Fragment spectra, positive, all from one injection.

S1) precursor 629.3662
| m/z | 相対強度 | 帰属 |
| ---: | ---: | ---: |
| 86.0965 | 0.09 | C5H12N+ |
| 120.0810 | 0.09 | C8H10N+ |
| 127.0868 | 0.22 | C6H11N2O+ |
| 155.0818 | 0.22 | C7H11N2O2+ |
| 183.1496 | 0.48 | C10H19N2O+ |
| 211.1445 | 0.41 | C11H19N2O2+ |
| 217.1340 | 0.07 | C13H17N2O+ |
| 231.1708 | 0.06 | C11H23N2O3+ |
| 284.1400 | 0.11 | C16H18N3O2+ |
| 302.1507 | 0.08 |  |
| 328.2238 | 1.00 | C16H30N3O4+ |
| 371.2088 | 0.05 |  |
| 399.2037 | 0.08 |  |
| 475.2926 | 0.12 |  |
| 484.2928 | 0.08 |  |
| 512.2877 | 0.17 |  |
| 611.3561 | 0.05 | C32H47N6O6+ |
| 629.3668 | 0.53 | C32H49N6O7+ (precursor) |
Call: Tentatively CCC(C)C(NC(=O)C1CCCN1C(=O)C(Cc1ccccc1)NC(=O)C1CCCN1C(=O)CN)C(=O)NC(C(=O)O)C(C)C or a related isomer (C32H48N6O7, [M+H]+). Likely class: Polypeptides. (p = 0.52). Observed at 6.5 min.
Chance of each structure for C32H48N6O7 [M+H]+: CCC(C)C(NC(=O)C1CCCN1C(=O)C(Cc1ccccc1)NC(=O)C1CCCN1C(=O)CN)C(=O)NC(C(=O)O)C(C)C (0.42); CC(C)CC(NC(=O)C1CCCN1C(=O)C(Cc1ccccc1)NC(=O)C1CCCN1C(=O)CN)C(=O)NC(C(=O)O)C(C)C (in silico) (0.07); none of these (0.51)

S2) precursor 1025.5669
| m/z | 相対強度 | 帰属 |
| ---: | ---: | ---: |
| 120.0806 | 0.07 | C8H10N+ |
| 169.1334 | 0.03 | C9H17N2O+ |
| 217.1335 | 0.07 | C13H17N2O+ |
| 245.1284 | 0.06 | C14H17N2O2+ |
| 342.1818 | 0.07 | C19H24N3O3+ |
| 344.1819 | 0.04 |  |
| 427.2709 | 0.05 | C24H35N4O3+ |
| 454.2303 | 0.03 |  |
| 455.2661 | 0.11 |  |
| 472.2924 | 0.04 |  |
| 486.2719 | 0.05 |  |
| 554.3350 | 0.05 |  |
| 583.3252 | 0.18 |  |
| 654.3983 | 0.05 |  |
| 682.3937 | 0.34 |  |
| 829.4470 | 0.03 |  |
| 926.5016 | 0.05 |  |
| 1025.5696 | 1.00 | C50H77N10O13+ (precursor) |
Call: Best ion formula, uncertain: C50H77N10O13+. (p = 0.51). Observed at 6.5 min.

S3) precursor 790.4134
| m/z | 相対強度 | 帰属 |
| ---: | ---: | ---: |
| 120.0809 | 0.24 | C8H10N+ |
| 127.0867 | 0.20 | C6H11N2O+ |
| 136.0759 | 0.34 | C8H10NO+ |
| 155.0816 | 0.39 | C7H11N2O2+ |
| 229.1550 | 1.00 | C11H21N2O3+ |
| 230.1584 | 0.56 |  |
| 231.1609 | 0.15 |  |
| 233.1288 | 0.20 | C13H17N2O2+ |
| 234.1319 | 0.14 |  |
| 261.1237 | 0.21 | C14H17N2O3+ |
| 262.1271 | 0.15 |  |
| 286.1766 | 0.32 |  |
| 287.1798 | 0.20 | C22H23+ |
| 383.2297 | 0.64 |  |
| 384.2328 | 0.80 |  |
| 385.2350 | 0.43 | C20H29N6O2+ |
| 531.3017 | 0.17 |  |
| 532.3046 | 0.19 | C33H42NO5+ |
Call: Tentatively CCC(C)C(NC(=O)C1CCCN1C(=O)CNC(=O)C1CCCN1C(=O)C(Cc1ccccc1)NC(=O)C1CCCN1C(=O)C(N)Cc1ccc(O)cc1)C(=O)O or a related isomer (C41H55N7O9, [M+H]+). (p = 0.52). Observed at 6.6 min.
Chance of each structure for C41H55N7O9 [M+H]+: CCC(C)C(NC(=O)C1CCCN1C(=O)CNC(=O)C1CCCN1C(=O)C(Cc1ccccc1)NC(=O)C1CCCN1C(=O)C(N)Cc1ccc(O)cc1)C(=O)O (0.36); none of these (0.64)

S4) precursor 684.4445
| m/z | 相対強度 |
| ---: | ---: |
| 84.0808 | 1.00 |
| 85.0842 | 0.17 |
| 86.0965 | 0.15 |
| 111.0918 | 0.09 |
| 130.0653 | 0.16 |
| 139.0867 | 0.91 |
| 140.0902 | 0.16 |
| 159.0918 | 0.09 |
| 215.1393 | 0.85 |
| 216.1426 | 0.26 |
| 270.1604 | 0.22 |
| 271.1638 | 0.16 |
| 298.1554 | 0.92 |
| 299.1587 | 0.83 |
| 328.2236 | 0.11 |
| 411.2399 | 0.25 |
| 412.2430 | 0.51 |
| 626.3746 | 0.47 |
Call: Fragments with one fitting formula: 159.0918 C10H11N2+, 139.0867 C7H11N2O+, 130.0653 C9H8N+, 111.0918 C6H11N2+, 86.0965 C5H12N+, 84.0808 C5H10N+. Observed at 6.6 min.

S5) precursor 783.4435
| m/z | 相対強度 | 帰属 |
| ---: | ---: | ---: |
| 89.0596 | 0.19 |  |
| 133.0859 | 0.26 |  |
| 147.0765 | 0.13 | C5H11N2O3+ |
| 158.0999 | 0.07 | C8H16NS+ |
| 169.1337 | 0.10 | C9H17N2O+ |
| 177.1122 | 0.14 |  |
| 203.1215 | 0.17 | C9H19N2OS+ |
| 231.1164 | 0.15 |  |
| 244.1295 | 1.00 |  |
| 245.1328 | 0.34 |  |
| 310.2128 | 0.06 | C16H28N3O3+ |
| 344.2005 | 0.06 |  |
| 440.2514 | 0.31 |  |
| 441.2546 | 0.50 |  |
| 540.3232 | 0.13 |  |
| 541.3262 | 0.27 |  |
| 554.3397 | 0.07 |  |
| 767.4654 | 0.20 |  |
Call: Best ion formula, uncertain: C36H63N8O9S+. A better scan would help confirm this. (p = 0.72). Observed at 6.6 min.

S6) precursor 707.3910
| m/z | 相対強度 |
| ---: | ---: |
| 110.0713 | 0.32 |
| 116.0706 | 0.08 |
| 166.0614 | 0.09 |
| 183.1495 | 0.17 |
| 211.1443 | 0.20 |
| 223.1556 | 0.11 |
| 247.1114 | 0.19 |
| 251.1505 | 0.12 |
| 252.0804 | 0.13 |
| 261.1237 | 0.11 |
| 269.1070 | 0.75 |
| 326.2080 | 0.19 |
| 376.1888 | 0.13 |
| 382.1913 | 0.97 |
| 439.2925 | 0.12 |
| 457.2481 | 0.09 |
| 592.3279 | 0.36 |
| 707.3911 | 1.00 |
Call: Fragments with one fitting formula: 116.0706 C5H10NO2+, 110.0713 C5H8N3+. Observed at 6.6 min.

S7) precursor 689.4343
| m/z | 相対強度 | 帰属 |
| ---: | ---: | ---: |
| 86.0964 | 0.07 | C5H12N+ |
| 110.0714 | 0.32 | C5H8N3+ |
| 116.0707 | 0.07 | C5H10NO2+ |
| 166.0614 | 0.19 | C7H8N3O2+ |
| 178.1341 | 0.09 | C10H16N3+ |
| 183.1495 | 0.16 | C10H19N2O+ |
| 211.1445 | 0.22 | C11H19N2O2+ |
| 223.1557 | 0.09 | C11H19N4O+ |
| 234.1241 | 0.17 | C12H16N3O2+ |
| 251.1506 | 0.69 | C12H19N4O2+ |
| 324.2289 | 0.05 | C17H30N3O3+ |
| 326.2081 | 0.16 |  |
| 346.2246 | 0.06 |  |
| 364.2351 | 1.00 |  |
| 376.1987 | 0.07 |  |
| 439.2925 | 0.15 |  |
| 574.3726 | 0.32 |  |
| 689.4357 | 0.72 | C34H57N8O7+ (precursor) |
Call: Tentatively CC(C)CC(N)C(=O)NC(Cc1cnc[nH]1)C(=O)NC(CC(C)C)C(=O)N1CCCC1C(=O)NC(CC(C)C)C(=O)N1CCCC1C(=O)O or a related isomer (C34H56N8O7, [M+H]+). (p = 0.52). Observed at 6.7 min.
Chance of each structure for C34H56N8O7 [M+H]+: CC(C)CC(N)C(=O)NC(Cc1cnc[nH]1)C(=O)NC(CC(C)C)C(=O)N1CCCC1C(=O)NC(CC(C)C)C(=O)N1CCCC1C(=O)O (0.37); none of these (0.63)

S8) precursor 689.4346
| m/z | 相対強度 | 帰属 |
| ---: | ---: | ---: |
| 86.0965 | 0.07 | C5H12N+ |
| 110.0714 | 0.28 | C5H8N3+ |
| 116.0707 | 0.06 | C5H10NO2+ |
| 166.0614 | 0.16 | C7H8N3O2+ |
| 178.1341 | 0.11 | C10H16N3+ |
| 183.1495 | 0.16 | C10H19N2O+ |
| 211.1444 | 0.23 | C11H19N2O2+ |
| 223.1556 | 0.10 | C11H19N4O+ |
| 234.1240 | 0.18 | C12H16N3O2+ |
| 251.1505 | 0.70 | C12H19N4O2+ |
| 324.2286 | 0.05 | C17H30N3O3+ |
| 326.2079 | 0.16 |  |
| 346.2242 | 0.06 | C18H28N5O2+ |
| 364.2349 | 1.00 | C18H30N5O3+ |
| 376.1985 | 0.07 | C18H26N5O4+ |
| 439.2922 | 0.15 |  |
| 574.3721 | 0.30 |  |
| 689.4352 | 0.65 | C34H57N8O7+ (precursor) |
Call: Tentatively CC(C)CC(N)C(=O)NC(Cc1cnc[nH]1)C(=O)NC(CC(C)C)C(=O)N1CCCC1C(=O)NC(CC(C)C)C(=O)N1CCCC1C(=O)O or a related isomer (C34H56N8O7, [M+H]+). Likely class: Polypeptides. (p = 0.52). Observed at 6.8 min.
Chance of each structure for C34H56N8O7 [M+H]+: CC(C)CC(N)C(=O)NC(Cc1cnc[nH]1)C(=O)NC(CC(C)C)C(=O)N1CCCC1C(=O)NC(CC(C)C)C(=O)N1CCCC1C(=O)O (0.37); none of these (0.63)

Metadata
Source: Bifidobacterium longum
MS platform: Orbitrap Fusion Lumos
Preparation in this study: Culture extracted with methanol-water (4:1); reverse-phase C18 LC-MS, positive electrospray, Orbitrap Fusion Lumos.
Treatment: GR-7 (bile salt hydrolase inhibitor) with cholic acid and deoxycholic acid
Time: 8 hours
Material: culture
Method: C18 reverse phase, positive ESI, Orbitrap Fusion Lumos
Extract: methanol-water (4:1)
Project: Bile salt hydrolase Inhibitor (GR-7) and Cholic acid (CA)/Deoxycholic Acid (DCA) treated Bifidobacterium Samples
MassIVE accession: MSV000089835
